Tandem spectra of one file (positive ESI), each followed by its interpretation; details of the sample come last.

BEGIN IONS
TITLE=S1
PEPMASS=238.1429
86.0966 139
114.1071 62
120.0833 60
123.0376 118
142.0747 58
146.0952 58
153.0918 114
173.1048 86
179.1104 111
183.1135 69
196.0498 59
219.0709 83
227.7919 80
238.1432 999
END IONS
Tentative composition C11H21NNaO3+. This ion alone may not settle the call. Retention 3.0 min.

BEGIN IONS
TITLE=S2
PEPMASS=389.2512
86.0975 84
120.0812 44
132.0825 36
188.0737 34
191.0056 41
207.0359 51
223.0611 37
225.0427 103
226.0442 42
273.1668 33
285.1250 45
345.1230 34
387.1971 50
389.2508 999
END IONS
Fragments with one fitting formula: 120.0812 C8H10N+, 86.0975 C5H12N+. Possible markers: 120.0812 (phenylalanine immonium), 86.0975 (leucine or isoleucine immonium). Retention 3.0 min.

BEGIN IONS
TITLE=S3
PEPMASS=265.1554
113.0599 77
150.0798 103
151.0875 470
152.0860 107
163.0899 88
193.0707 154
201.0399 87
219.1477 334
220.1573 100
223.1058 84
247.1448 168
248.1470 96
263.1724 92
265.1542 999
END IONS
Tentative composition C14H21N2O3+. Retention 3.0 min.

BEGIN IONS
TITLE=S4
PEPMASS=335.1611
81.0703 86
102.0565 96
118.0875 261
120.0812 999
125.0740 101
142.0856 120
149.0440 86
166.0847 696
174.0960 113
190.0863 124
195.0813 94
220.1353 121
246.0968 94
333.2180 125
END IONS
Tentative composition C17H23N2O5+. Class: Carboxylic acids and derivatives. Retention 3.1 min.
Fragment ions: 195.0813 C14H11O+ | 190.0863 C11H12NO2+ | 149.0440 C5H9O5+ | 142.0856 C7H12NO2+ | 120.0812 C8H10N+ | 118.0875 C5H12NO2+ | 81.0703 C6H9+

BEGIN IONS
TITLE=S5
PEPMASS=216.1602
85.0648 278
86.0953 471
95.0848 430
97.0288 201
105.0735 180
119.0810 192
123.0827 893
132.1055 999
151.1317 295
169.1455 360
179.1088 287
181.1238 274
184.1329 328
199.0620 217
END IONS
C11H22NO3+; most likely C11H21NO3 as [M+H]+. No structure assigned. Retention 3.1 min.

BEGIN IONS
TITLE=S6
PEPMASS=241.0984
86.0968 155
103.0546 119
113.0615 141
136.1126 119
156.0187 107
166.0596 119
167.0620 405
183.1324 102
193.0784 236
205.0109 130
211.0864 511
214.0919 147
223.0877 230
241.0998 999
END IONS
Precursor loses H2O to 223.0877. Fragments with one fitting formula: 103.0546 C8H7+, 86.0968 C5H12N+. Possible markers: 86.0968 (leucine or isoleucine immonium). Retention 3.1 min.

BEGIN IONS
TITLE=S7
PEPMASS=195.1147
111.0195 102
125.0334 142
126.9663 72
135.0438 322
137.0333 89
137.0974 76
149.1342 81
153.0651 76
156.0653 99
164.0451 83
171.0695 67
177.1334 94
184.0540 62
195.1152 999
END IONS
Fragments with one fitting formula: 137.0974 C9H13O+. Retention 3.1 min.

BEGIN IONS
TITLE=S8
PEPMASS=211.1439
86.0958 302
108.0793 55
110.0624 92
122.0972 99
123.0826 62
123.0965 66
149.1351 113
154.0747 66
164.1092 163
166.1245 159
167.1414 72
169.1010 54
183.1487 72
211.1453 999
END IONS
Tentative composition C11H19N2O2+. Retention 3.1 min.

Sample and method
Organism or sample type: Eggerthella lenta
Instrument: maXis
Preparation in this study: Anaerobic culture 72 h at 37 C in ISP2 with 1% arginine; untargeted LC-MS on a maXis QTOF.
Strain: 326I6NA
Method: maXis
Time: 72 h
Setting: anaerobic, 37 C
Medium: ISP2 with 1% arginine
Title: UCSF E lenta cultures of 30 isolates
